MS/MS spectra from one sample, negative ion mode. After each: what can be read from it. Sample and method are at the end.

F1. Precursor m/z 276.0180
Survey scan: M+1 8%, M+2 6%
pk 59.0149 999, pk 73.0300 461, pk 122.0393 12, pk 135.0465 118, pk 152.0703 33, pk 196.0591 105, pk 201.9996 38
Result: Tentative composition C9H10NO7S-. A better scan would help confirm this. Retention 272 s. CE 30.

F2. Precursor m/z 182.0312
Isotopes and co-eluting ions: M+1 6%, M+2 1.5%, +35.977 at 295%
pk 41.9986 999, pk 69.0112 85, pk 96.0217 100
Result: C5H4N5O3-; most likely C5H5N5O3 as [M-H]-. No structure assigned. (p = 0.99). Retention 274 s. CE 30.
Assigned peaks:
- 41.9986 CNO-
Chance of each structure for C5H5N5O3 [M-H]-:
- Spiroiminodihydantoin, NC1=NC2(NC(=O)NC2=O)C(=O)N1: 0.23
- 5-amino-3,7-dihydropurine-2,6,8-trione, NC12NC(=O)N=C1NC(=O)NC2=O: 0.12
- 2-amino-4-hydroxy-1,9-dihydropurine-6,8-dione, NC1=NC2(O)NC(=O)N=C2C(=O)N1: 0.05
- not listed: 0.60

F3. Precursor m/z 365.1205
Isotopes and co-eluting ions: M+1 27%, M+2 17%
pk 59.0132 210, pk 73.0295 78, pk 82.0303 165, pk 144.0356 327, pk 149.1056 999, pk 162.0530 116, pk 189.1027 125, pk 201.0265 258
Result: By mass alone: 82.0303 C4H4NO-, 73.0295 C3H5O2-, 59.0132 C2H3O2-. Retention 272 s. CE 30.

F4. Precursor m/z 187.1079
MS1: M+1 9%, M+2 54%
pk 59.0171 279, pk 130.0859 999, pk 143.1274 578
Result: Tentative composition C8H15N2O3-. A better scan would help confirm this. Retention 272 s. CE 30.

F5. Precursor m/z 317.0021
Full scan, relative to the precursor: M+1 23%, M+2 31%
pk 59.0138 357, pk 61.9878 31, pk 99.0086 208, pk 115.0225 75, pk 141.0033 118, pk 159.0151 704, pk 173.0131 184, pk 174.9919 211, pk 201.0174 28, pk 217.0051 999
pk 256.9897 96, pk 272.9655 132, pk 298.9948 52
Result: By mass alone: 99.0086 C4H3O3-, 59.0138 C2H3O2-. Candidate ion formulas, none certain: C11H4F3N2O6- (score 0.89, explains 91%). The first would be C11H5F3N2O6 as [M-H]-. Retention 268 s. CE 30.

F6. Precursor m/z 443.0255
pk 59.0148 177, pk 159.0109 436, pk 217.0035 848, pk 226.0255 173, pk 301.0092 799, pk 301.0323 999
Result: Candidate ion formulas, none certain: C12H17N2O12P2- (score 0.44, explains 90%). Retention 270 s. CE 30.

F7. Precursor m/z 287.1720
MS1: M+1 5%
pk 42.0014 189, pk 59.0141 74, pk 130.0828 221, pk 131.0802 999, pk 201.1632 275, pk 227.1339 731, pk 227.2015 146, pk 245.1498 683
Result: Tentative composition C12H23N4O4-. Much of the strong signal is not assigned to this ion. Retention 279 s. CE 30.

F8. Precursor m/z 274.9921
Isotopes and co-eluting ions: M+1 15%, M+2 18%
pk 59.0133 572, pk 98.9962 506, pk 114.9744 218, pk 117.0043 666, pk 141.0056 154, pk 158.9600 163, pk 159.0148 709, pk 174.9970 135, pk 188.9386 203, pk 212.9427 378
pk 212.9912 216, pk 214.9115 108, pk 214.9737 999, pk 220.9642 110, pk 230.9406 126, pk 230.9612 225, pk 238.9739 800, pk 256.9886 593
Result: Likely inorganic or metal-containing ion. A better scan would help confirm this. (p = 0.78). Retention 276 s. CE 30.

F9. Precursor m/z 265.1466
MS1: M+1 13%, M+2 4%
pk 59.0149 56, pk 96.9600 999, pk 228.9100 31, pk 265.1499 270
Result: C12H25O4S-; most likely C12H26O4S as [M-H]-. No structure assigned. (p = 0.78). Retention 274 s. CE 30.
Assigned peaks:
- 96.9600 HO4S-
- 265.1499 C12H25O4S- precursor
Chance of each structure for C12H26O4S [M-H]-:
- Dodecyl sulfate, CCCCCCCCCCCCOS(=O)(=O)O: 0.30
- dodecan-4-yl hydrogen sulfate, CCCCCCCCC(CCC)OS(=O)(=O)O: 0.04
- dodecan-5-yl hydrogen sulfate, CCCCCCCC(CCCC)OS(=O)(=O)O: 0.04
- not listed: 0.62

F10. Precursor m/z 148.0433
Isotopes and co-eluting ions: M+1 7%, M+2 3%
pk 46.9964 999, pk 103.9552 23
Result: [M-H]- of C5H11NO2S: Methionine, CSCCC(N)C(=O)O. (p = 0.90). Retention 278 s. CE 30.
Assigned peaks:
- 46.9964 CH3S-
Chance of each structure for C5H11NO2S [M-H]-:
- Methionine, CSCCC(N)C(=O)O: 0.90
- not listed: 0.10

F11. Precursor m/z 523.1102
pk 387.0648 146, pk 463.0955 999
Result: Tentative composition C23H23O14-. A better scan would help confirm this. Much of the strong signal is not assigned to this ion. Retention 272 s. CE 30.

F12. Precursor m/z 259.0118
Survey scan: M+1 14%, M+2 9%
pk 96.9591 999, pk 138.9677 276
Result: C6H11O9S-; most likely C6H12O9S as [M-H]-. No structure assigned. (p = 0.83). Retention 273 s. CE 30.
Assigned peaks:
- 96.9591 HO4S-
Chance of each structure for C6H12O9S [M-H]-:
- galactose 6-sulfate, O=S(=O)(O)OCC1OC(O)C(O)C(O)C1O: 0.19
- 3-O-sulfo-galactopyranose, O=S(=O)(O)OC1C(O)C(O)OC(CO)C1O: 0.06
- not listed: 0.75

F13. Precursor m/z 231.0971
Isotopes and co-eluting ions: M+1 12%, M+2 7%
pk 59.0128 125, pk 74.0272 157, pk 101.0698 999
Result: Tentative composition C9H15N2O5-. A better scan would help confirm this. Retention 268 s. CE 30.

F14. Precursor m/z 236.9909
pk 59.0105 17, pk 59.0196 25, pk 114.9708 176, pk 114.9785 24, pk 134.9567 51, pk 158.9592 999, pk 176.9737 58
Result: Likely inorganic or metal-containing ion. (p = 0.80). Retention 269 s. CE 30.

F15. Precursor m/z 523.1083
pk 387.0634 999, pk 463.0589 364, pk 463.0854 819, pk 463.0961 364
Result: Tentative composition C23H23O14-. A better scan would help confirm this. Much of the strong signal is not assigned to this ion. Retention 272 s. CE 30.

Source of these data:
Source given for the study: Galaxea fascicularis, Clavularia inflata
Instrument: ABI Sciex 6600 TripleTOF
Study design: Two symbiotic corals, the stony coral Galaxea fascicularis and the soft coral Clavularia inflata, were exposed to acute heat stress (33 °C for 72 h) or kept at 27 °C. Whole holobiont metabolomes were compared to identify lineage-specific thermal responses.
Method: HILIC, negative mode
Material: whole coral holobiont
Treatment: heat stress (33 °C)
Time: 72 h
This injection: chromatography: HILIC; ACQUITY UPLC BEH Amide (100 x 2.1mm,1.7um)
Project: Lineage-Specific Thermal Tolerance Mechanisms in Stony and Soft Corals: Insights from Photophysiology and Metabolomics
